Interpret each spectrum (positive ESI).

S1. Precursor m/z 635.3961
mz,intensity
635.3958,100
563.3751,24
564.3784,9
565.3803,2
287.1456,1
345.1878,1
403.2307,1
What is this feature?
Ion C30H60NaO12+, likely [M+Na]+ of C30H60O12; structure open. This ion alone may not settle the call. Elutes at 8.3 min.
Peaks: 635.3958 C30H60NaO12+ (precursor); 563.3751 C27H56NaO10+ (C3H4O2 lost); 345.1878 C15H30NaO7+; 287.1456 C12H24NaO6+

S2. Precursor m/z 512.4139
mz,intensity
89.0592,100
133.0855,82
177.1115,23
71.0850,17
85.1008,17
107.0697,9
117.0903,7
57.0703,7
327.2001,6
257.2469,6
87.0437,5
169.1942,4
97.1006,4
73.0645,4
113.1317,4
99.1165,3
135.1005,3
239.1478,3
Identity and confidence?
[M+NH4]+ of C26H54O8; a weak lead is Dodecylheptaglycol, CCCCCCCCCCCCOCCOCCOCCOCCOCCOCCOCCO or something close to it. Elutes at 10.6 min.
Possible structures for C26H54O8 [M+NH4]+ (probability): Dodecylheptaglycol, CCCCCCCCCCCCOCCOCCOCCOCCOCCOCCOCCO, p=0.69; none of these, p=0.31
Peaks: 327.2001 C14H31O8+; 257.2469 C16H33O2+; 177.1115 C8H17O4+; 169.1942 C12H25+; 133.0855 C6H13O3+; 117.0903 C6H13O2+; 107.0697 C4H11O3+; 97.1006 C7H13+; 89.0592 C4H9O2+; 87.0437 C4H7O2+; 85.1008 C6H13+; 71.0850 C5H11+; 57.0703 C4H9+

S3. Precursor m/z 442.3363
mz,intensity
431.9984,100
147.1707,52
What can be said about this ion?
The ion is C21H48NO8+. This scan alone may not settle the call. Elutes at 6.4 min.

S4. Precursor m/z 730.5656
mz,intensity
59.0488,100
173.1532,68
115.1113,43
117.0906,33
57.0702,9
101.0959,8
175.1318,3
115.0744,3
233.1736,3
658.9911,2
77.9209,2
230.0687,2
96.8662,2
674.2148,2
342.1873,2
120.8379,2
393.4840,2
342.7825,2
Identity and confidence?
Ion C37H80NO12+, likely [M+NH4]+ of C37H76O12; structure open. Elutes at 10.5 min.
Possible structures for C37H76O12 [M+NH4]+ (probability): CCCCOCC(C)OCC(C)OCC(C)OCC(C)OCC(C)OCC(C)OCC(C)OCC(C)OCC(C)OCC(C)OCC(C)O, p=0.35; CCCCOC(C)COC(C)COC(C)COC(C)COC(C)COC(C)COC(C)COC(C)COC(C)COC(C)COC(C)CO, p=0.20; CCCCOCCCOCCCOCCCOCCCOCCCOCCCOCCCOCCCOCCCOCCCOCCCO, p=0.03; none of these, p=0.42
Peaks: 173.1532 C10H21O2+; 117.0906 C6H13O2+; 115.1113 C7H15O+; 101.0959 C6H13O+; 59.0488 C3H7O+; 57.0702 C4H9+

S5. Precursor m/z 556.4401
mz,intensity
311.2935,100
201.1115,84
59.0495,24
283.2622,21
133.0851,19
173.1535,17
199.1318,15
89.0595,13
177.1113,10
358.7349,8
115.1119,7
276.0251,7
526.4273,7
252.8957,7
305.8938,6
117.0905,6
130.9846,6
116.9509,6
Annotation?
Tentative composition C28H62NO9+. Elutes at 9.8 min.
Possible structures for C28H58O9 [M+NH4]+ (probability): Octaethylene glycol monododecyl ether, CCCCCCCCCCCCOCCOCCOCCOCCOCCOCCOCCOCCO, p=0.36; none of these, p=0.64
Peaks: 283.2622 C18H35O2+; 201.1115 C10H17O4+; 199.1318 C11H19O3+; 177.1113 C8H17O4+; 173.1535 C10H21O2+; 133.0851 C6H13O3+; 117.0905 C6H13O2+; 115.1119 C7H15O+; 89.0595 C4H9O2+; 59.0495 C3H7O+

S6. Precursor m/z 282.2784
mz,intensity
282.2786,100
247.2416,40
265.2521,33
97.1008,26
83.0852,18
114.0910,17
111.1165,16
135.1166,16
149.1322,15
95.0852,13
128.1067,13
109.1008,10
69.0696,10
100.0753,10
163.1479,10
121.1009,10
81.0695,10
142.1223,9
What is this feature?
Tentatively the lipid FA 18:1 amide (C18H35NO, [M+H]+). Elutes at 10.5 min.
Peaks: 282.2786 C18H36NO+ (precursor); 265.2521 C18H33O+ (NH3 lost); 247.2416 C18H31+ (H2O + NH3 lost); 149.1322 C11H17+; 142.1223 C8H16NO+; 135.1166 C10H15+; 128.1067 C7H14NO+; 121.1009 C9H13+; 114.0910 C6H12NO+; 111.1165 C8H15+; 109.1008 C8H13+; 100.0753 C5H10NO+; 97.1008 C7H13+; 95.0852 C7H11+; 83.0852 C6H11+; 81.0695 C6H9+; 69.0696 C5H9+

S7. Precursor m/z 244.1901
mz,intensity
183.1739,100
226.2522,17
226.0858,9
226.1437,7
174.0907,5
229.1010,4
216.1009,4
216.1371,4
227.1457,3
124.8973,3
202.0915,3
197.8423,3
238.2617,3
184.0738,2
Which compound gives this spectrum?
Tentative composition C13H26NO3+. Elutes at 6.4 min.
Peaks: 183.1739 C12H23O+ (CH3NO2 lost)

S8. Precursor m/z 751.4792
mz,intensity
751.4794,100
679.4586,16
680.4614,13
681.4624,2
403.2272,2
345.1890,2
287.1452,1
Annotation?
Ion C36H72NaO14+, likely [M+Na]+ of C36H72O14; structure open. This ion alone may not settle the call. Elutes at 9.0 min.
Peaks: 751.4794 C36H72NaO14+ (precursor); 345.1890 C17H29O7+; 287.1452 C12H24NaO6+

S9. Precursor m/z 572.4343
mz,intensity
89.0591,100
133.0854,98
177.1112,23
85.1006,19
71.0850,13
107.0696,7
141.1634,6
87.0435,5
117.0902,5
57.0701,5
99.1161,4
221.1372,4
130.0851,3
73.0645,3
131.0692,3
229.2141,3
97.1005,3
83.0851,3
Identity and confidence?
[M+NH4]+ of C28H58O10; a weak lead is CCCCCCCCCCOCCOCCOCCOCCOCCOCCOCCOCCOCCO or something close to it. Class: Organooxygen compounds. Elutes at 9.4 min.
Possible structures for C28H58O10 [M+NH4]+ (probability): CCCCCCCCCCOCCOCCOCCOCCOCCOCCOCCOCCOCCO, p=0.53; CC(C)CCCCCCCOCCOCCOCCOCCOCCOCCOCCOCCOCCO, p=0.04; none of these, p=0.43
Peaks: 177.1112 C8H17O4+; 141.1634 C10H21+; 133.0854 C6H13O3+; 117.0902 C6H13O2+; 107.0696 C4H11O3+; 89.0591 C4H9O2+; 87.0435 C4H7O2+; 85.1006 C6H13+; 71.0850 C5H11+; 57.0701 C4H9+

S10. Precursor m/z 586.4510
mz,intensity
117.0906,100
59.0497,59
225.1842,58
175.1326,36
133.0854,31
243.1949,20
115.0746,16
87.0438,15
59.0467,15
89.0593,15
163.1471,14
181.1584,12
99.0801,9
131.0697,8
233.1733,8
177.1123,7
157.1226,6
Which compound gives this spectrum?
Ion C29H64NO10+, likely [M+NH4]+ of C29H60O10; structure open. Elutes at 7.9 min.
Possible structures for C29H60O10 [M+NH4]+ (probability): CCOCC(C)OCC(C)OCC(C)OCC(C)OCC(C)OCC(C)OCC(C)OCC(C)OCC(C)O, p=0.07; CCOC(C)COC(C)COC(C)COC(C)COC(C)COC(C)COC(C)COC(C)COC(C)CO, p=0.07; none of these, p=0.86
Peaks: 243.1949 C14H27O3+; 233.1733 C12H25O4+; 225.1842 C14H25O2+; 181.1584 C12H21O+; 177.1123 C8H17O4+; 175.1326 C9H19O3+; 163.1471 C12H19+; 157.1226 C9H17O2+; 133.0854 C6H13O3+; 131.0697 C6H11O3+; 117.0906 C6H13O2+; 115.0746 C6H11O2+; 99.0801 C6H11O+; 89.0593 C4H9O2+; 87.0438 C4H7O2+; 59.0497 C3H7O+

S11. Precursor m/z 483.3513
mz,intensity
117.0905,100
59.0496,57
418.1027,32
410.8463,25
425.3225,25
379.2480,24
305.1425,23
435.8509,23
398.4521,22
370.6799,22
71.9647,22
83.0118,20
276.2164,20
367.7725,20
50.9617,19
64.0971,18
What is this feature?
[M+H]+ of C24H50O9; best candidate, uncertain: PPG (8), CC(O)COC(C)COC(C)COC(C)COC(C)COC(C)COC(C)COC(C)CO. Elutes at 7.1 min.

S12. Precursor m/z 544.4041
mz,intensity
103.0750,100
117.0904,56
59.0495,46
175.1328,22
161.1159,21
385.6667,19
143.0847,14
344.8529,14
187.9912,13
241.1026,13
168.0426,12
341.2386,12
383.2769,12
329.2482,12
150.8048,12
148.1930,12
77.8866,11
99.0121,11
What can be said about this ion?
Tentative composition C26H58NO10+. Elutes at 7.2 min.
Peaks: 175.1328 C9H19O3+; 161.1159 C8H17O3+; 143.0847 C11H11+; 117.0904 C6H13O2+; 103.0750 C5H11O2+; 59.0495 C3H7O+

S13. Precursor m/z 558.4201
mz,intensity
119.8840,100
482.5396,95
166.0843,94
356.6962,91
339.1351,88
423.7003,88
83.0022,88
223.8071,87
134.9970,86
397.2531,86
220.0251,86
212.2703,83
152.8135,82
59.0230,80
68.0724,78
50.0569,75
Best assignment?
The ion is C27H60NO10+. This scan alone may not settle the call. Some main peaks are unassigned, so the spectrum may be mixed. Elutes at 7.7 min.

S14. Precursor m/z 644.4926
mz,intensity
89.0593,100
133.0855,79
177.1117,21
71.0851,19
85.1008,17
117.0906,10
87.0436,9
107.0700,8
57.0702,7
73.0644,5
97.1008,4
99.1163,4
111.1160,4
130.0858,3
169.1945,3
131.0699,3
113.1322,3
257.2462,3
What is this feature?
[M+NH4]+ of C32H66O11; a weak lead is CCCCCCCCCCCCOCCOCCOCCOCCOCCOCCOCCOCCOCCOCCO or something close to it. Elutes at 10.7 min.
Possible structures for C32H66O11 [M+NH4]+ (probability): CCCCCCCCCCCCOCCOCCOCCOCCOCCOCCOCCOCCOCCOCCO, p=0.53; none of these, p=0.47
Peaks: 177.1117 C8H17O4+; 133.0855 C6H13O3+; 117.0906 C6H13O2+; 107.0700 C4H11O3+; 97.1008 C7H13+; 89.0593 C4H9O2+; 87.0436 C4H7O2+; 85.1008 C6H13+; 73.0644 C4H9O+; 71.0851 C5H11+; 57.0702 C4H9+

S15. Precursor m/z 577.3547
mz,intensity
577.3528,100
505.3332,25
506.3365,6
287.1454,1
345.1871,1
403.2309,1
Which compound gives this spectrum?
Ion C27H54NaO11+, likely [M+Na]+ of C27H54O11; structure open. Elutes at 7.8 min.
Possible structures for C27H54O11 [M+Na]+ (probability): CC(O)COC(C)COC(C)COC(C)COC(C)COC(C)COC(C)COC(C)COCCC(=O)O, p=0.29; CCCCCCCCOCCOCCOCCOCCOCCOCCOCCOCCOCCC(=O)O, p=0.27; none of these, p=0.44
Peaks: 577.3528 C27H54NaO11+ (precursor); 505.3332 C24H50NaO9+ (C3H4O2 lost); 345.1871 C15H30NaO7+; 287.1454 C12H24NaO6+

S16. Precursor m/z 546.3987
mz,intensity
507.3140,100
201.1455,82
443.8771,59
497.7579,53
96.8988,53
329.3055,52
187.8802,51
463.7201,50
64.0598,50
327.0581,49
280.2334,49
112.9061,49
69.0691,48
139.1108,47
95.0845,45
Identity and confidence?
The ion is C29H56NO8+. This scan alone may not settle the call. Elutes at 9.9 min.

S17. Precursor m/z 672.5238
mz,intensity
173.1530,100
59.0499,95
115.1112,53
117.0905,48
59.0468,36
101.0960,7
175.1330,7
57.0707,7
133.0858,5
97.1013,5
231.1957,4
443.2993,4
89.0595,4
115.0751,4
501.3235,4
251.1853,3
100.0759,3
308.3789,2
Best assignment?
Ion C34H74NO11+, likely [M+NH4]+ of C34H70O11; structure open. Class: Organooxygen compounds. Elutes at 10.3 min.
Possible structures for C34H70O11 [M+NH4]+ (probability): CCCCOC(C)COC(C)COC(C)COC(C)COC(C)COC(C)COC(C)COC(C)COC(C)COC(C)CO, p=0.23; CCCCOCC(C)OCC(C)OCC(C)OCC(C)OCC(C)OCC(C)OCC(C)OCC(C)OCC(C)OCC(C)O (in silico), p=0.15; none of these, p=0.62
Peaks: 231.1957 C13H27O3+; 175.1330 C9H19O3+; 173.1530 C10H21O2+; 133.0858 C6H13O3+; 117.0905 C6H13O2+; 115.1112 C7H15O+; 101.0960 C6H13O+; 97.1013 C7H13+; 89.0595 C4H9O2+; 59.0499 C3H7O+; 57.0707 C4H9+

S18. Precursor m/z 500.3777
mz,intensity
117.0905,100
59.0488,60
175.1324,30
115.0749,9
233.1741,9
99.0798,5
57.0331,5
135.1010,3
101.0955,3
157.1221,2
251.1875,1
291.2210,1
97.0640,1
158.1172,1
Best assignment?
Likely PPG (8), CC(O)COC(C)COC(C)COC(C)COC(C)COC(C)COC(C)COC(C)CO (C24H50O9, [M+NH4]+). Elutes at 7.1 min.
Possible structures for C24H50O9 [M+NH4]+ (probability): PPG (8), CC(O)COC(C)COC(C)COC(C)COC(C)COC(C)COC(C)COC(C)CO, p=0.72; CC(O)COC(C)COC(C)COC(C)COCC(C)OCC(C)OCC(C)OCC(C)O, p=0.06; none of these, p=0.22
Peaks: 233.1741 C12H25O4+; 175.1324 C9H19O3+; 117.0905 C6H13O2+; 115.0749 C6H11O2+; 99.0798 C6H11O+; 59.0488 C3H7O+; 57.0331 C3H5O+

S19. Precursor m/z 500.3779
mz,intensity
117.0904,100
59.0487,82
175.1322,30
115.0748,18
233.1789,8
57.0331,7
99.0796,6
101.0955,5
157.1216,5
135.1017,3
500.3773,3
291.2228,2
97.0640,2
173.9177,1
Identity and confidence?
Likely PPG (8), CC(O)COC(C)COC(C)COC(C)COC(C)COC(C)COC(C)COC(C)CO (C24H50O9, [M+NH4]+). Elutes at 7.3 min.
Possible structures for C24H50O9 [M+NH4]+ (probability): PPG (8), CC(O)COC(C)COC(C)COC(C)COC(C)COC(C)COC(C)COC(C)CO, p=0.72; CC(O)COC(C)COC(C)COC(C)COCC(C)OCC(C)OCC(C)OCC(C)O, p=0.06; none of these, p=0.22
Peaks: 500.3773 C24H54NO9+ (precursor); 175.1322 C9H19O3+; 157.1216 C9H17O2+; 117.0904 C6H13O2+; 115.0748 C6H11O2+; 101.0955 C6H13O+; 99.0796 C6H11O+; 59.0487 C3H7O+; 57.0331 C3H5O+

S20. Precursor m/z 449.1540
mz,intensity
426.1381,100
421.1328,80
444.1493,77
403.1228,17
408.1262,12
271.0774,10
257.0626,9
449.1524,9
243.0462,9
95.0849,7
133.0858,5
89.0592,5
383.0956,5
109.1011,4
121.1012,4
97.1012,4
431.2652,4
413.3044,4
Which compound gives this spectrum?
By mass alone: 133.0858 C6H13O3+, 95.0849 C7H11+, 89.0592 C4H9O2+. Formula: undetermined. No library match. Elutes at 9.1 min.

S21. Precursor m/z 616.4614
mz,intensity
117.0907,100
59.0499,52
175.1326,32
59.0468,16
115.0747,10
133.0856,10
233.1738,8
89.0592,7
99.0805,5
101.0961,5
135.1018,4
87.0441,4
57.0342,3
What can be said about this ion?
[M+NH4]+ of C30H62O11; best candidate, uncertain: PPG (10), CC(O)COC(C)COC(C)COC(C)COC(C)COC(C)COC(C)COC(C)COC(C)COC(C)CO. Elutes at 8.3 min.
Possible structures for C30H62O11 [M+NH4]+ (probability): PPG (10), CC(O)COC(C)COC(C)COC(C)COC(C)COC(C)COC(C)COC(C)COC(C)COC(C)CO, p=0.65; CC(O)COC(C)COC(C)COC(C)COC(C)COCC(C)OCC(C)OCC(C)OCC(C)OCC(C)O, p=0.07; none of these, p=0.28
Peaks: 233.1738 C12H25O4+; 175.1326 C9H19O3+; 133.0856 C6H13O3+; 117.0907 C6H13O2+; 115.0747 C6H11O2+; 101.0961 C6H13O+; 99.0805 C6H11O+; 89.0592 C4H9O2+; 59.0499 C3H7O+

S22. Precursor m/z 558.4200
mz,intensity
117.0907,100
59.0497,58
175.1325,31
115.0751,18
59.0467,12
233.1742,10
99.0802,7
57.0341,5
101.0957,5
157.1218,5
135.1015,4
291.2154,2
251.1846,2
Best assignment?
Likely PPG (9), CC(O)COC(C)COC(C)COC(C)COC(C)COC(C)COC(C)COC(C)COC(C)CO (C27H56O10, [M+NH4]+). Class: Organooxygen compounds. Elutes at 7.9 min.
Possible structures for C27H56O10 [M+NH4]+ (probability): PPG (9), CC(O)COC(C)COC(C)COC(C)COC(C)COC(C)COC(C)COC(C)COC(C)CO, p=0.70; none of these, p=0.30
Peaks: 233.1742 C12H25O4+; 175.1325 C9H19O3+; 157.1218 C9H17O2+; 135.1015 C6H15O3+; 117.0907 C6H13O2+; 115.0751 C6H11O2+; 101.0957 C6H13O+; 99.0802 C6H11O+; 59.0497 C3H7O+; 57.0341 C3H5O+

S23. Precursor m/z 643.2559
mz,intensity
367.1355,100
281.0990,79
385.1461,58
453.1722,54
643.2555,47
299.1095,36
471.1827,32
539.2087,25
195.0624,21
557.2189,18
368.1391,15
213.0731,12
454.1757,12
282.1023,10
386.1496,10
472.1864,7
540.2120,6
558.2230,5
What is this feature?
Likely CC(O)CC(=O)OC(C)CC(=O)OC(C)CC(=O)OC(C)CC(=O)OC(C)CC(=O)OC(C)CC(=O)OC(C)CC(=O)O (C28H44O15, [M+Na]+). Class: Carboxylic acids and derivatives. Elutes at 7.7 min.
Possible structures for C28H44O15 [M+Na]+ (probability): CC(O)CC(=O)OC(C)CC(=O)OC(C)CC(=O)OC(C)CC(=O)OC(C)CC(=O)OC(C)CC(=O)OC(C)CC(=O)O, p=0.80; none of these, p=0.20
Peaks: 643.2555 C28H44NaO15+ (precursor); 557.2189 C24H38NaO13+ (C4H6O2 lost); 539.2087 C24H36NaO12+; 471.1827 C20H32NaO11+; 453.1722 C20H30NaO10+; 385.1461 C16H26NaO9+; 367.1355 C16H24NaO8+; 299.1095 C12H20NaO7+; 281.0990 C12H18NaO6+; 213.0731 C8H14NaO5+; 195.0624 C8H12NaO4+

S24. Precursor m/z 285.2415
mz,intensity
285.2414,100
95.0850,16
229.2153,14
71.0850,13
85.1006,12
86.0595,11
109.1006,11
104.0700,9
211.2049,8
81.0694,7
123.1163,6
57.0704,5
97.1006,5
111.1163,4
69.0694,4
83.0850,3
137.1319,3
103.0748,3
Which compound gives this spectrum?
Tentatively the lipid MG 14:0 (C17H34O4, [M+H-H2O]+). Elutes at 9.1 min.
Peaks: 285.2414 C17H33O3+ (precursor); 229.2153 C14H29O2+ (C3H4O lost); 211.2049 C14H27O+ (C3H6O2 lost); 137.1319 C10H17+; 123.1163 C9H15+; 111.1163 C8H15+; 109.1006 C8H13+; 103.0748 C5H11O2+; 97.1006 C7H13+; 95.0850 C7H11+; 85.1006 C6H13+; 83.0850 C6H11+; 81.0694 C6H9+; 71.0850 C5H11+; 69.0694 C5H9+; 57.0704 C4H9+

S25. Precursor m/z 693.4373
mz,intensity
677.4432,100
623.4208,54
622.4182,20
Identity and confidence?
The ion is C33H66NaO13+. This ion alone may not settle the call. Elutes at 8.7 min.

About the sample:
Source given for the study: environmental samples
Acquired on: LTQ Orbitrap Elite
Study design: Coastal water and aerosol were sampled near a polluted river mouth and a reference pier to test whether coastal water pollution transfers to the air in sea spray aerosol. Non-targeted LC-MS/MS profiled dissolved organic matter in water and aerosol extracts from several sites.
Run details: method: LC-MS/MS positive mode, LTQ Orbitrap Elite; material: aerosol; site: Imperial Beach; latitude and longitude as deposited: 32.58 N, 117.13 W; setting: coastal air
Project: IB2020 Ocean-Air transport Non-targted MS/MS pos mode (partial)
